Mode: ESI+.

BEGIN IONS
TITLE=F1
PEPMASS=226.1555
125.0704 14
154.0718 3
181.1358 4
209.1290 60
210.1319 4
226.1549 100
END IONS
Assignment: Best ion formula, uncertain: C11H20N3O2+. This scan alone may not settle the call. Retention 37 s.

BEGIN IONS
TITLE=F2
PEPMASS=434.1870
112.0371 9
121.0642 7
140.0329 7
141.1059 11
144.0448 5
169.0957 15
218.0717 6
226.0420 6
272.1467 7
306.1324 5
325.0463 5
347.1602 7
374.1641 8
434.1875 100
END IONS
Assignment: Mass differences fit C2H4O2 to 374.1641. Fragments with one fitting formula: 121.0642 C8H9O+. Retention 38 s.

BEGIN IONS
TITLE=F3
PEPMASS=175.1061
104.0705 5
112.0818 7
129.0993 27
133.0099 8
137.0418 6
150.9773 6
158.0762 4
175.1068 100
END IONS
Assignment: Mass differences fit CH2O2 to 129.0993. Fragments with one fitting formula: 104.0705 C4H10NO2+. Retention 40 s.

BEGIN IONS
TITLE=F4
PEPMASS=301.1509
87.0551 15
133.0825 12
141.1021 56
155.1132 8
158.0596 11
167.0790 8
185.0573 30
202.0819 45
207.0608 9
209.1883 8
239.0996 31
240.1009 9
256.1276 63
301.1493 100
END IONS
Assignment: Likely formula C12H20N4O5 ([M+H]+, ion C12H21N4O5+). This scan alone may not settle the call. Confidence 0.71. Retention 40 s.
Peaks:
87.0551: C3H7N2O+
141.1021: C7H13N2O+
158.0596: C10H8NO+
185.0573: C10H7N3O+•
202.0819: C7H12N3O4+ loss of C5H9NO
256.1276: C11H18N3O4+ loss of CH3NO
301.1493: precursor

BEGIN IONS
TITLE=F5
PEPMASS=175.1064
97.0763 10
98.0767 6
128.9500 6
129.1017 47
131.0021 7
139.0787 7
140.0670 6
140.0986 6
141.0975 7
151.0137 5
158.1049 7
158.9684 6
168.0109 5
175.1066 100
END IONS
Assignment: Mass differences fit CH2O2 to 129.1017. Fragments with one fitting formula: 129.1017 C6H13N2O+, 97.0763 C5H9N2+. Retention 41 s.

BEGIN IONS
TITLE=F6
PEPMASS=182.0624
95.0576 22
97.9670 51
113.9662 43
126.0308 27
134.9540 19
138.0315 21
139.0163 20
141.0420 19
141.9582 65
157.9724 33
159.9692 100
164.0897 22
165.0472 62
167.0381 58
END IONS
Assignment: Not annotated. Retention 41 s.

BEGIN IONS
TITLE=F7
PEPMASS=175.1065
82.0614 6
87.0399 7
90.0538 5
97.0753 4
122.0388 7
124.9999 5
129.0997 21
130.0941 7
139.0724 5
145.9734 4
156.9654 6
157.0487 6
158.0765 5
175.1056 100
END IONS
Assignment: Mass differences fit CH2O2 to 129.0997. Fragments with one fitting formula: 97.0753 C5H9N2+. Retention 42 s.

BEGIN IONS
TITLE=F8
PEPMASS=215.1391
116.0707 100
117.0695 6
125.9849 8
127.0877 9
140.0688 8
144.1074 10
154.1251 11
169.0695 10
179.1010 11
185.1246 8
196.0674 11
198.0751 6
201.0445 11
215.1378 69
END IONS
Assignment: Likely formula C10H18N2O3 ([M+H]+, ion C10H19N2O3+). Confidence 0.85. Retention 43 s.
Peaks:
116.0707: C5H10NO2+ loss of C5H9NO
117.0695: C9H9+ loss of CH10N2O3
215.1378: precursor
Candidates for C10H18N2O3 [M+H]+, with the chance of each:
Valylproline, CC(C)C(N)C(=O)N1CCCC1C(=O)O: 0.13
none of these: 0.87

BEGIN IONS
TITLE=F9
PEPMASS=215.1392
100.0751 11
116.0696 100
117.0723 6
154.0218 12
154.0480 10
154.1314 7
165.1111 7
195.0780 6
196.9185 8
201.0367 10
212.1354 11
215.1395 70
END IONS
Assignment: Likely formula C10H18N2O3 ([M+H]+, ion C10H19N2O3+). Likely class: Carboxylic acids and derivatives. Confidence 0.71. Retention 45 s.
Peaks:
100.0751: C5H10NO+
116.0696: C5H10NO2+ loss of C5H9NO
215.1395: precursor
Candidates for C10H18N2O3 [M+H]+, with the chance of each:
Valylproline, CC(C)C(N)C(=O)N1CCCC1C(=O)O: 0.44
none of these: 0.56

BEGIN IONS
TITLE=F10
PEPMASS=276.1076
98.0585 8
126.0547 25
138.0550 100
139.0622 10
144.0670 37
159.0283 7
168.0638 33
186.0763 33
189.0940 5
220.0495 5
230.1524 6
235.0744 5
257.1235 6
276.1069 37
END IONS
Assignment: Ion formula C11H18NO7+; adduct and structure open. This scan alone may not settle the call. Confidence 0.98. Retention 46 s.
Peaks:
126.0547: C6H8NO2+
138.0550: C7H8NO2+
159.0283: C6H7O5+
186.0763: C8H12NO4+ loss of C3H6O3
276.1069: precursor
Candidates, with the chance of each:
N-Acetylmuramic Acid, CC(=O)NC1C(O)OC(CO)C(O)C1OC(C)C(=O)O as [M+H-H2O]+: 0.30
(5-acetamido-3,4,6-trihydroxyoxan-2-yl)methyl prop-2-enoate, C=CC(=O)OCC1OC(O)C(NC(C)=O)C(O)C1O as [M+H]+: 0.06
2-Acetamido-4-O-(1-carboxyethyl)-2-deoxyglucose, CC(=O)NC1C(O)OC(CO)C(OC(C)C(=O)O)C1O as [M+H-H2O]+: 0.03
none of these: 0.61

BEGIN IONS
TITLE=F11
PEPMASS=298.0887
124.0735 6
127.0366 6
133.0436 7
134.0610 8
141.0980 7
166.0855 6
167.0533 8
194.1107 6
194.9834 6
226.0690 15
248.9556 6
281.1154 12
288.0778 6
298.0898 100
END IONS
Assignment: Ion formula C11H17NNaO7+; adduct and structure open. Another ion of the same compound would help confirm this. Retention 51 s.

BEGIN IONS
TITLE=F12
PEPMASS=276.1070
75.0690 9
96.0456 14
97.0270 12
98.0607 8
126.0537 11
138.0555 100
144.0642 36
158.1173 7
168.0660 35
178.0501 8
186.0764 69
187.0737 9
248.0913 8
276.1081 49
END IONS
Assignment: Ion formula C11H18NO7+; adduct and structure open. This scan alone may not settle the call. Retention 54 s.

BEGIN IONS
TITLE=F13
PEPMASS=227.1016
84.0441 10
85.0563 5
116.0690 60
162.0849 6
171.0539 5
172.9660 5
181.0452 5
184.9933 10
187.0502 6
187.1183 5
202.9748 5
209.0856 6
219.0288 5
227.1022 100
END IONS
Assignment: Best ion formula, uncertain: C10H15N2O4+. This scan alone may not settle the call. Retention 55 s.

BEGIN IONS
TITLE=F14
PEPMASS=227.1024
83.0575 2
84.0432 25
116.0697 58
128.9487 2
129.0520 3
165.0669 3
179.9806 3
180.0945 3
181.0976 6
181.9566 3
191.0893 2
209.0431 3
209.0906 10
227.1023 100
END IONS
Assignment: Likely formula C10H14N2O4 ([M+H]+, ion C10H15N2O4+). Likely class: Carboxylic acids and derivatives. This scan alone may not settle the call. Confidence 0.73. Retention 56 s.
Peaks:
84.0432: C4H6NO+
116.0697: C5H10NO2+
209.0906: C10H13N2O3+ loss of H2O
227.1023: precursor

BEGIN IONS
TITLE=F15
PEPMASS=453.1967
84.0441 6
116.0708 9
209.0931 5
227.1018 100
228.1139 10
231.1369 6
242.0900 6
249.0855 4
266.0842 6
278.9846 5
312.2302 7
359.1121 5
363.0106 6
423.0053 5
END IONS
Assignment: Possibly a dimer of the ion at 227.1018. Fragments with one fitting formula: 116.0708 C5H10NO2+, 84.0441 C4H6NO+. Retention 58 s.

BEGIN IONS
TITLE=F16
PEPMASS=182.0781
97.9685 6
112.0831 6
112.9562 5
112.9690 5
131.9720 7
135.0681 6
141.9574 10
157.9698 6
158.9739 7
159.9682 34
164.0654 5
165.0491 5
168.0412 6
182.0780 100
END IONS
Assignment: Likely inorganic or metal-containing ion. This scan alone may not settle the call. Confidence 0.71. Retention 60 s.

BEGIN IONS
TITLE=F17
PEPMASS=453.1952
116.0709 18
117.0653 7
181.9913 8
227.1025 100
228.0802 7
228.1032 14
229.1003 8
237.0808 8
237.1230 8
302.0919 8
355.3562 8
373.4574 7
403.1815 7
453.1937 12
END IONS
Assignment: Possibly a dimer of the ion at 227.1025. Fragments with one fitting formula: 117.0653 C4H9N2O2+, 116.0709 C5H10NO2+. Retention 63 s.

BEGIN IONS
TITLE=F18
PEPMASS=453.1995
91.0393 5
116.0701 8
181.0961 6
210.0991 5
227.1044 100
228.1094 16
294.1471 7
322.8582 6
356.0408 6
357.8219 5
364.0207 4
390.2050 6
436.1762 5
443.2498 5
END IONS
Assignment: Possibly a dimer of the ion at 227.1044. Ranked ion formulas (unconfirmed): C17H33N4O8S+ (score 0.10, explains 60%). Fragments with one fitting formula: 116.0701 C5H10NO2+. Retention 64 s.

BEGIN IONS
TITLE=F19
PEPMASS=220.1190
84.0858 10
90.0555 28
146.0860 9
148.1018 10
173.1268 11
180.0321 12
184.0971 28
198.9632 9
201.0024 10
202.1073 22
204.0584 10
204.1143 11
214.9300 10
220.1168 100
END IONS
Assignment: Ion formula C9H18NO5+; adduct and structure open. This scan alone may not settle the call. Retention 69 s.

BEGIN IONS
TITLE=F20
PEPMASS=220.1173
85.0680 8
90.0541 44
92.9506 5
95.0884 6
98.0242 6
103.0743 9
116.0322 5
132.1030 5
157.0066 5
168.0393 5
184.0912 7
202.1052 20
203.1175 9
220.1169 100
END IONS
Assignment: Likely formula C9H17NO5 ([M+H]+, ion C9H18NO5+). Retention 70 s.

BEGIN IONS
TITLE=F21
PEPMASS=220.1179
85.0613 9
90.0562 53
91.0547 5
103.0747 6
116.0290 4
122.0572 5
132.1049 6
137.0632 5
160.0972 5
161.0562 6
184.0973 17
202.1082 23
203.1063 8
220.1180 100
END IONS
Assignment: Ion formula C9H18NO5+; adduct and structure open. This scan alone may not settle the call. Retention 71 s.

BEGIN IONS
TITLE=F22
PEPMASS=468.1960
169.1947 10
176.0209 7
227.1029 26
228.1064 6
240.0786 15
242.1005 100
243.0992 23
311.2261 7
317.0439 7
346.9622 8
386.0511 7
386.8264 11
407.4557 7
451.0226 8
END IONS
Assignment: Fragments with one fitting formula: 169.1947 C12H25+. Retention 72 s.

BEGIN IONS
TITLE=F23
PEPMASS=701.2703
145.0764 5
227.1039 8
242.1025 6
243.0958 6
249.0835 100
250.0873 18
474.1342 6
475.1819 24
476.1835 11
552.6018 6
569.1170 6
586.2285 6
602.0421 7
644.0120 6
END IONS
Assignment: Unknown. Retention 74 s.

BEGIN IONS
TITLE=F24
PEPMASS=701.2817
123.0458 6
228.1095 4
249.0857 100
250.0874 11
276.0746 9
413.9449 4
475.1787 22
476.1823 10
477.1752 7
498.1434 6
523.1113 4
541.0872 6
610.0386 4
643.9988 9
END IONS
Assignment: No confident match or formula. Retention 76 s.

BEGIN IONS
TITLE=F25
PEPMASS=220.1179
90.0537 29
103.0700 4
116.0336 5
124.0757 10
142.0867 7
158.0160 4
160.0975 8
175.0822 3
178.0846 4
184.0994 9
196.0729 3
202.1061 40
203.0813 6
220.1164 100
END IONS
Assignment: Likely pantothenic acid, CC(C)(CO)C(O)C(=O)NCCC(=O)O (C9H17NO5, [M+H]+). Likely class: Organooxygen compounds. This scan alone may not settle the call. Confidence 0.86. Retention 77 s.
Peaks:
90.0537: C3H8NO2+
116.0336: C4H6NO3+ from *C(=O)NCCC(=O)O
124.0757: C7H10NO+ loss of C2H8O4
142.0867: C7H12NO2+ loss of C2H6O3
202.1061: C9H16NO4+ loss of H2O
220.1164: precursor
Candidates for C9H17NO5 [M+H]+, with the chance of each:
pantothenic acid, CC(C)(CO)C(O)C(=O)NCCC(=O)O: 0.86
none of these: 0.14

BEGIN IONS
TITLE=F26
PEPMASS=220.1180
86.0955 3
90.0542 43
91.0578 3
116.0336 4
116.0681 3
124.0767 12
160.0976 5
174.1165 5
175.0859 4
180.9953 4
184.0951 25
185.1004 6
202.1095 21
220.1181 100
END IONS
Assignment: Ion formula C9H18NO5+; adduct and structure open. This scan alone may not settle the call. Retention 79 s.

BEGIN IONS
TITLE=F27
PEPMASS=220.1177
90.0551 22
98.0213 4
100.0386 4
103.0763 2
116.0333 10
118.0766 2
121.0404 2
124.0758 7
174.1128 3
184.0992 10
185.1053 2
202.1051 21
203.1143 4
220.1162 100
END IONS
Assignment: Likely pantothenic acid, CC(C)(CO)C(O)C(=O)NCCC(=O)O (C9H17NO5, [M+H]+). Likely class: Organooxygen compounds. This scan alone may not settle the call. Confidence 0.87. Retention 80 s.
Peaks:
90.0551: C3H8NO2+
100.0386: C4H6NO2+
116.0333: C4H6NO3+ from *C(=O)NCCC(=O)O
124.0758: C7H10NO+ loss of C2H8O4
174.1128: C8H16NO3+ loss of CH2O2
220.1162: precursor
Candidates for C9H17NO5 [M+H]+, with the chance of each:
pantothenic acid, CC(C)(CO)C(O)C(=O)NCCC(=O)O: 0.87
none of these: 0.13

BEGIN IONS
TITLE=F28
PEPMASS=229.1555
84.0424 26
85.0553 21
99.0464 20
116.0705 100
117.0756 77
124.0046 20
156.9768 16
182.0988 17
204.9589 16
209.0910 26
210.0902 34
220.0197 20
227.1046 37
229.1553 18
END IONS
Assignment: Ion formula C11H21N2O3+; adduct and structure open. This scan alone may not settle the call. Much of the strong signal is not assigned to this ion. Retention 81 s.

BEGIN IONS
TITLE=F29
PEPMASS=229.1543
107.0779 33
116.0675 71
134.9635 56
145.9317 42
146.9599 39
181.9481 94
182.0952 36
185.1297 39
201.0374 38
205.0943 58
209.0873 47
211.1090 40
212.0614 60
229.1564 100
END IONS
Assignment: Ion formula C11H21N2O3+; adduct and structure open. This scan alone may not settle the call. Much of the strong signal is not assigned to this ion. Retention 82 s.

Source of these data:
Source: Homo sapiens
Acquired on: maXis impact HD
Preparation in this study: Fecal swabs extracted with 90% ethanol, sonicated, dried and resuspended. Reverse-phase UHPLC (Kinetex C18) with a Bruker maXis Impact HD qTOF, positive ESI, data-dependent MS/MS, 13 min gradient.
Material: stool (fecal swab)
Method: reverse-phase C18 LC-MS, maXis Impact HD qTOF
Extract: 90% ethanol-water
Dataset: American Gut Phase 1 - Metabolomics
